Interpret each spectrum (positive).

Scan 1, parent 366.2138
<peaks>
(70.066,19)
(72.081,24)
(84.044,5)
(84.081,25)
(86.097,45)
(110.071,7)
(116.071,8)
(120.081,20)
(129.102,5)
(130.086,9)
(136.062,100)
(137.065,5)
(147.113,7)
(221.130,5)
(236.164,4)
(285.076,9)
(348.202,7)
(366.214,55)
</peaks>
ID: C17H28N5O4+; most likely C17H27N5O4 as [M+H]+. No structure assigned. Confidence 0.73. Elutes at 2.2 min.
Peaks: 366.214: C17H28N5O4+ (precursor); 348.202: C17H26N5O3+ loss of H2O; 236.164: C14H22NO2+; 221.130: C12H17N2O2+; 147.113: C6H15N2O2+; 136.062: C5H6N5+; 130.086: C6H12NO2+; 129.102: C6H13N2O+; 120.081: C8H10N+; 116.071: C5H10NO2+; 110.071: C5H8N3+; 86.097: C5H12N+; 84.081: C5H10N+; 84.044: C4H6NO+; 72.081: C4H10N+; 70.066: C4H8N+

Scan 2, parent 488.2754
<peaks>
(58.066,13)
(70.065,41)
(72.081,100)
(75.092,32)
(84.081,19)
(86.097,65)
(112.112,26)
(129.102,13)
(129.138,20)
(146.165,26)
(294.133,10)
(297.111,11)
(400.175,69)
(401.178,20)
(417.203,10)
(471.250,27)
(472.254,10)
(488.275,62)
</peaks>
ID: C26H38N3O6+; most likely C26H37N3O6 as [M+H]+. No structure assigned. This scan alone may not settle the call. Confidence 0.79. Elutes at 2.1 min.
Peaks: 488.275: C26H38N3O6+ (precursor); 471.250: C26H35N2O6+ loss of NH3; 417.203: C22H29N2O6+ loss of C4H9N; 400.175: C22H26NO6+ loss of C4H12N2; 297.111: C18H17O4+; 294.133: C15H20NO5+; 146.165: C7H20N3+; 129.138: C7H17N2+; 129.102: C6H13N2O+; 112.112: C7H14N+; 86.097: C5H12N+; 84.081: C5H10N+; 75.092: C3H11N2+; 72.081: C4H10N+; 70.065: C4H8N+; 58.066: C3H8N+

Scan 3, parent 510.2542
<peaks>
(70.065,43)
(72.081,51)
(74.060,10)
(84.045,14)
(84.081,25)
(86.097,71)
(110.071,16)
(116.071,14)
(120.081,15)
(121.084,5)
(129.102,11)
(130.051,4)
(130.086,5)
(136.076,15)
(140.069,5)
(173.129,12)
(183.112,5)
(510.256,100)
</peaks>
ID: Ion formula probably C26H37N3NaO6+. Another ion of the same compound would help confirm this. Confidence 0.59. Elutes at 2.2 min.
Peaks: 510.256: C26H37N3NaO6+ (precursor); 183.112: C9H15N2O2+; 140.069: C5H11NNaO2+; 136.076: C8H10NO+; 130.086: C6H12NO2+; 130.051: C5H8NO3+; 129.102: C6H13N2O+; 120.081: C8H10N+; 116.071: C5H10NO2+; 110.071: C5H8N3+; 86.097: C5H12N+; 84.081: C5H10N+; 84.045: C4H6NO+; 74.060: C3H8NO+; 72.081: C4H10N+; 70.065: C4H8N+

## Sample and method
Source: Mus musculus
Instrument: Q Exactive
Preparation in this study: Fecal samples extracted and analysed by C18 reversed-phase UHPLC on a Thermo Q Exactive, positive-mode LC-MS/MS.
Medium: regular chow diet
Method: C18 RP UHPLC, Q Exactive, positive mode
Material: feces
Strain: C57BL/6N
Latitude and longitude as deposited: 42.06 N, 87.67 W
Treatment: sleep disruption
Time: day 2 of sleep disruption
Dataset: ONR MouseStudy
